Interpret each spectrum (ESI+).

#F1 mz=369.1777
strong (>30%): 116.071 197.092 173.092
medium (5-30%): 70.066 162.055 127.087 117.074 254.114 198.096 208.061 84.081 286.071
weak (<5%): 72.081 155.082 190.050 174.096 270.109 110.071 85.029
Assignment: Best ion formula, uncertain: C16H25N4O6+. Retention 1.5 min.
Fragment ions: 254.114: C11H16N3O4+; 208.061: C10H10NO4+; 197.092: C9H13N2O3+; 190.050: C10H8NO3+; 173.092: C7H13N2O3+; 162.055: C9H8NO2+; 155.082: C7H11N2O2+; 127.087: C6H11N2O+; 116.071: C5H10NO2+; 84.081: C5H10N+; 72.081: C4H10N+; 70.066: C4H8N+

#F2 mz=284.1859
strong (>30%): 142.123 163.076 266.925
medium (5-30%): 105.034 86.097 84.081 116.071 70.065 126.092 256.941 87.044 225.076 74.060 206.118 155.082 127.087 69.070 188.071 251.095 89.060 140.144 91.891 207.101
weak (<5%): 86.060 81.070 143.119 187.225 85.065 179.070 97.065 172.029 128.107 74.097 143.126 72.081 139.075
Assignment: Best ion formula, uncertain: C15H26NO4+. Retention 1.6 min.
Fragment ions: 207.101: C12H15O3+; 206.118: C12H16NO2+; 142.123: C8H16NO+; 140.144: C9H18N+; 139.075: C8H11O2+; 128.107: C7H14NO+; 126.092: C7H12NO+; 116.071: C5H10NO2+; 105.034: C7H5O+; 97.065: C6H9O+; 87.044: C4H7O2+; 86.097: C5H12N+; 86.060: C4H8NO+; 85.065: C5H9O+; 84.081: C5H10N+; 81.070: C6H9+; 74.097: C4H12N+; 74.060: C3H8NO+; 72.081: C4H10N+; 70.065: C4H8N+; 69.070: C5H9+

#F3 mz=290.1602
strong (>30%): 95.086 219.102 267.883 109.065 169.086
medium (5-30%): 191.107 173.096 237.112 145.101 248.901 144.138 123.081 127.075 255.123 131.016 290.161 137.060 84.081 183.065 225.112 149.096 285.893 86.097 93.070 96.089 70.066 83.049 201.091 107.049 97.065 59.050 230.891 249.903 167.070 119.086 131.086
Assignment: Ion C13H24NO6+, likely [M+NH4]+ of C13H20O6; structure open. Retention 1.6 min.
Fragment ions: 290.161: precursor; 255.123: C13H19O5+; 237.112: C13H17O4+; 225.112: C12H17O4+; 219.102: C13H15O3+; 201.091: C13H13O2+; 191.107: C12H15O2+; 173.096: C12H13O+; 169.086: C9H13O3+; 149.096: C10H13O+; 145.101: C11H13+; 137.060: C8H9O2+; 131.086: C10H11+; 127.075: C7H11O2+; 123.081: C8H11O+; 119.086: C9H11+; 109.065: C7H9O+; 107.049: C7H7O+; 97.065: C6H9O+; 95.086: C7H11+; 93.070: C7H9+; 83.049: C5H7O+; 59.050: C3H7O+

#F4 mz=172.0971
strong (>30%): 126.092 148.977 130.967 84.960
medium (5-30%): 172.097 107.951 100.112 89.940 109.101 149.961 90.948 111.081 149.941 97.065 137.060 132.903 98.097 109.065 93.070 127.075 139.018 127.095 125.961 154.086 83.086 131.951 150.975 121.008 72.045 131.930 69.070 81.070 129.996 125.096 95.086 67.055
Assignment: Ion formula C8H14NO3+; adduct and structure open. Retention 1.6 min.

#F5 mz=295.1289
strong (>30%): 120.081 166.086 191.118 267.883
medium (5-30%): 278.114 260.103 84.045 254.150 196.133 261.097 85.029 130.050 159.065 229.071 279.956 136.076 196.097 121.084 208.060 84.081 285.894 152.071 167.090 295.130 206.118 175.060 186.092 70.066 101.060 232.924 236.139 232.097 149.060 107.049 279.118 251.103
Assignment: Tentatively Glutamylphenylalanine, NC(CCC(=O)NC(Cc1ccccc1)C(=O)O)C(=O)O (C14H18N2O5, [M+H]+). Class: Carboxylic acids and derivatives. Retention 1.6 min.
Structure candidates for C14H18N2O5 [M+H]+, most likely first: Glutamylphenylalanine, NC(CCC(=O)NC(Cc1ccccc1)C(=O)O)C(=O)O, p=56%; none of these, p=44%
Fragment ions: 295.130: precursor; 251.103: C12H15N2O4+; 232.097: C13H14NO3+; 208.060: C10H10NO4+; 206.118: C12H16NO2+; 196.133: C11H18NO2+; 196.097: C10H14NO3+; 191.118: C11H15N2O+; 186.092: C12H12NO+; 175.060: C7H11O5+; 166.086: C9H12NO2+; 159.065: C7H11O4+; 152.071: C8H10NO2+; 149.060: C9H9O2+; 136.076: C8H10NO+; 130.050: C5H8NO3+; 120.081: C8H10N+; 107.049: C7H7O+; 101.060: C5H9O2+; 85.029: C4H5O2+; 84.081: C5H10N+; 84.045: C4H6NO+; 70.066: C4H8N+

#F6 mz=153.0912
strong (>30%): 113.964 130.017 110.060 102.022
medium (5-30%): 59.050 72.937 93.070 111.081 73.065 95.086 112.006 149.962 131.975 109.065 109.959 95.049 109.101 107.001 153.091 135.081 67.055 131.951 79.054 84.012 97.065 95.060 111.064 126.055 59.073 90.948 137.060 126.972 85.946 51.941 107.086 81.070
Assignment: Ion C9H13O2+, likely [M+H]+ of C9H12O2; structure open. Some main peaks are unassigned, so the spectrum may be mixed. Retention 1.6 min.

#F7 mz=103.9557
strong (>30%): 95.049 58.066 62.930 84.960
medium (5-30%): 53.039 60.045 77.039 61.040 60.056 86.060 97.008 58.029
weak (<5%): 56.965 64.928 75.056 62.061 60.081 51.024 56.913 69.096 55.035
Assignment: No annotation. Retention 1.6 min.

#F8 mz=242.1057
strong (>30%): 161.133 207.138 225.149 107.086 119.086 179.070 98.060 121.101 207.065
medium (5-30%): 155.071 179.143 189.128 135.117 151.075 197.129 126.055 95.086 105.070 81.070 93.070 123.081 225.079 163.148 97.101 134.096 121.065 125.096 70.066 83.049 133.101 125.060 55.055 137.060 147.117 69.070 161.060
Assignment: Neutral losses: NH3 to 225.079. By mass alone: 163.148 C12H19+, 135.117 C10H15+, 134.096 C9H12N+, 133.101 C10H13+, 125.096 C8H13O+, 123.081 C8H11O+, 121.065 C8H9O+, 119.086 C9H11+, 107.086 C8H11+, 105.070 C8H9+, 98.060 C5H8NO+, 97.101 C7H13+, 95.086 C7H11+, 93.070 C7H9+, 83.049 C5H7O+, 81.070 C6H9+, 70.066 C4H8N+, 69.070 C5H9+, 55.055 C4H7+. Retention 1.7 min.

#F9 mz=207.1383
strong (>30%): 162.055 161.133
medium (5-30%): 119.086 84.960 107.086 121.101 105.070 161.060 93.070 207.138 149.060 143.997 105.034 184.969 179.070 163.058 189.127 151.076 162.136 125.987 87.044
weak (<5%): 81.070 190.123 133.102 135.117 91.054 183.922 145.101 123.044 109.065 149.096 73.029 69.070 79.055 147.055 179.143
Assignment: Ion C13H19O2+, likely [M+H]+ of C13H18O2; structure open. Retention 1.7 min.
Fragment ions: 207.138: precursor; 189.127: C13H17O+; 161.133: C12H17+; 151.076: C9H11O2+; 149.060: C9H9O2+; 119.086: C9H11+; 107.086: C8H11+; 105.070: C8H9+; 105.034: C7H5O+; 93.070: C7H9+; 87.044: C4H7O2+; 81.070: C6H9+

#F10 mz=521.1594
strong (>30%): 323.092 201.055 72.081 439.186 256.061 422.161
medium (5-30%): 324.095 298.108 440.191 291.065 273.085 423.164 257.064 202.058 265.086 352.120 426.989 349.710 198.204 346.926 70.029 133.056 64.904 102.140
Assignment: By mass alone: 72.081 C4H10N+, 70.029 C3H4NO+. Candidate ion formulas, none certain: C24H29N2O9S+, score 0.46. Retention 1.7 min.

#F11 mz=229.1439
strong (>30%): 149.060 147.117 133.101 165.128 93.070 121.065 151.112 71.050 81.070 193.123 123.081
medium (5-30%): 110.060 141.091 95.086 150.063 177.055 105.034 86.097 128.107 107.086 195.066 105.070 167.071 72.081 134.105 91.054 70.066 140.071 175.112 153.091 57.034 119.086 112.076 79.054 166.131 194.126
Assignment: Neutral losses: 2 H2O to 193.123, 3 H2O to 175.112, CH2O2 + H2O to 165.128. By mass alone: 165.128 C11H17O+, 153.091 C9H13O2+, 151.112 C10H15O+, 141.091 C8H13O2+, 123.081 C8H11O+, 107.086 C8H11+, 95.086 C7H11+, 93.070 C7H9+, 86.097 C5H12N+, 81.070 C6H9+, 79.054 C6H7+, 72.081 C4H10N+, 71.050 C4H7O+, 70.066 C4H8N+, 57.034 C3H5O+. Retention 1.7 min.

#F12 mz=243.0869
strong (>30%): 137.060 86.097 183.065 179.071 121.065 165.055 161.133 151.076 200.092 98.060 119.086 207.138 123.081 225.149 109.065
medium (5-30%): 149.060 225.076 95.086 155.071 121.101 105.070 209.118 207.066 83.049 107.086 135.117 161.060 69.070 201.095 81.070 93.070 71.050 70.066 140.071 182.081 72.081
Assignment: Neutral losses: H2O to 225.076, 2 H2O to 207.066, C2H4O2 to 183.065, CH2O2 + H2O to 179.071. By mass alone: 155.071 C8H11O3+, 151.076 C9H11O2+, 140.071 C7H10NO2+, 137.060 C8H9O2+, 123.081 C8H11O+, 121.065 C8H9O+, 109.065 C7H9O+, 107.086 C8H11+, 105.070 C8H9+, 98.060 C5H8NO+, 95.086 C7H11+, 93.070 C7H9+, 83.049 C5H7O+, 81.070 C6H9+, 72.081 C4H10N+, 71.050 C4H7O+, 70.066 C4H8N+, 69.070 C5H9+. Retention 1.8 min.

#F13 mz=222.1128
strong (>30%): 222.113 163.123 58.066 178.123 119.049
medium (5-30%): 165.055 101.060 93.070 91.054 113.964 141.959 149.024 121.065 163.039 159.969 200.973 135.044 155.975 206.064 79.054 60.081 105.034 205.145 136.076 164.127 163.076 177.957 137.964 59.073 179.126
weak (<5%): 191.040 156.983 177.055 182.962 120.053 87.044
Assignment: Ion formula C12H16NO3+; adduct and structure open. Retention 1.8 min.
Fragment ions: 222.113: precursor; 178.123: C11H16NO+; 177.055: C10H9O3+; 165.055: C9H9O3+; 163.076: C10H11O2+; 163.039: C9H7O3+; 149.024: C8H5O3+; 136.076: C8H10NO+; 135.044: C8H7O2+; 121.065: C8H9O+; 119.049: C8H7O+; 105.034: C7H5O+; 101.060: C5H9O2+; 93.070: C7H9+; 91.054: C7H7+; 87.044: C4H7O2+; 79.054: C6H7+; 60.081: C3H10N+; 58.066: C3H8N+

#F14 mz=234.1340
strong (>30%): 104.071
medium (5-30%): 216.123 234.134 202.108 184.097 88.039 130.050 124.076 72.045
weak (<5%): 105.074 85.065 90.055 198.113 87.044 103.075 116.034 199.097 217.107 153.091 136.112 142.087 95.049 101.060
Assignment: Tentatively Methyl pantothenate, COC(=O)CCNC(=O)C(O)C(C)(C)CO (C10H19NO5, [M+H]+). Retention 1.8 min.
Structure candidates for C10H19NO5 [M+H]+, most likely first: Methyl pantothenate, COC(=O)CCNC(=O)C(O)C(C)(C)CO, p=65%; none of these, p=35%
Fragment ions: 234.134: precursor; 216.123: C10H18NO4+; 202.108: C9H16NO4+; 184.097: C9H14NO3+; 130.050: C5H8NO3+; 124.076: C7H10NO+; 104.071: C4H10NO2+; 90.055: C3H8NO2+; 88.039: C3H6NO2+; 85.065: C5H9O+; 72.045: C3H6NO+

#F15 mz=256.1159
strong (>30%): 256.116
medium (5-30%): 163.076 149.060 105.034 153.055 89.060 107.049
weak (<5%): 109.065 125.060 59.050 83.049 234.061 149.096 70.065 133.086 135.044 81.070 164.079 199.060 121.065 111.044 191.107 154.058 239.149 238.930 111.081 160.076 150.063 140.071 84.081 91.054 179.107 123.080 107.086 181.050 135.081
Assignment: Tentatively Methyl pantothenate, COC(=O)CCNC(=O)C(O)C(C)(C)CO (C10H19NO5, [M+Na]+). Class: Carboxylic acids and derivatives. Another ion of the same compound would help confirm this. Retention 1.8 min.
Fragment ions: 256.116: precursor; 163.076: C10H11O2+; 160.076: C10H10NO+; 153.055: C8H9O3+; 149.060: C9H9O2+; 140.071: C7H10NO2+; 135.081: C9H11O+; 135.044: C8H7O2+; 133.086: C6H13O3+; 125.060: C7H9O2+; 123.080: C8H11O+; 121.065: C8H9O+; 111.081: C7H11O+; 111.044: C6H7O2+; 109.065: C7H9O+; 107.086: C8H11+; 107.049: C7H7O+; 105.034: C7H5O+; 91.054: C7H7+; 89.060: C4H9O2+; 84.081: C5H10N+; 83.049: C5H7O+; 81.070: C6H9+; 70.065: C4H8N+; 59.050: C3H7O+

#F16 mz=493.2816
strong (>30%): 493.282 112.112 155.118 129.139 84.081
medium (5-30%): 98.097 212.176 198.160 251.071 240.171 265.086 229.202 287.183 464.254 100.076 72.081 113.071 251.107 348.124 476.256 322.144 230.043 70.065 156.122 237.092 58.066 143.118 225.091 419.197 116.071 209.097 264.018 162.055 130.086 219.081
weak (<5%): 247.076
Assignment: Tentatively O=C1CC2NCCCNCCCCN(CCCN1)C(=O)C1c3c(cccc32)OC1c1ccc(O)cc1 or a related isomer (C28H36N4O4, [M+H]+). Retention 1.8 min.
Structure candidates for C28H36N4O4 [M+H]+, most likely first: O=C1C2c3cc(ccc3OC2c2ccc(O)cc2)C2CC(O)=NCCCN1CCCCNCCCN2, p=30%; O=C1CC2NCCCNCCCCN(CCCN1)C(=O)C1c3c(cccc32)OC1c1ccc(O)cc1, p=18%; O=C1CC2NCCCNCCCCN(CCCN1)C(=O)C=Cc1ccc(O)c(c1)Oc1ccc2cc1, p=8%; none of these, p=44%
Fragment ions: 493.282: precursor; 476.256: C28H34N3O4+; 464.254: C27H34N3O4+; 419.197: C25H27N2O4+; 348.124: C21H18NO4+; 322.144: C20H20NO3+; 265.086: C17H13O3+; 251.107: C17H15O2+; 251.071: C16H11O3+; 247.076: C17H11O2+; 240.171: C12H22N3O2+; 237.092: C16H13O2+; 229.202: C11H25N4O+; 225.091: C15H13O2+; 219.081: C16H11O+; 212.176: C11H22N3O+; 209.097: C15H13O+; 198.160: C10H20N3O+; 162.055: C9H8NO2+; 155.118: C8H15N2O+; 143.118: C7H15N2O+; 130.086: C6H12NO2+; 129.139: C7H17N2+; 116.071: C5H10NO2+; 113.071: C5H9N2O+; 112.112: C7H14N+; 100.076: C5H10NO+; 98.097: C6H12N+; 84.081: C5H10N+; 72.081: C4H10N+; 70.065: C4H8N+; 58.066: C3H8N+

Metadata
Sample origin: Mus musculus
Instrument: Q Exactive
Run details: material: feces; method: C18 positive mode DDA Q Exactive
Title: Maternal Infant Mouse Antibiotics
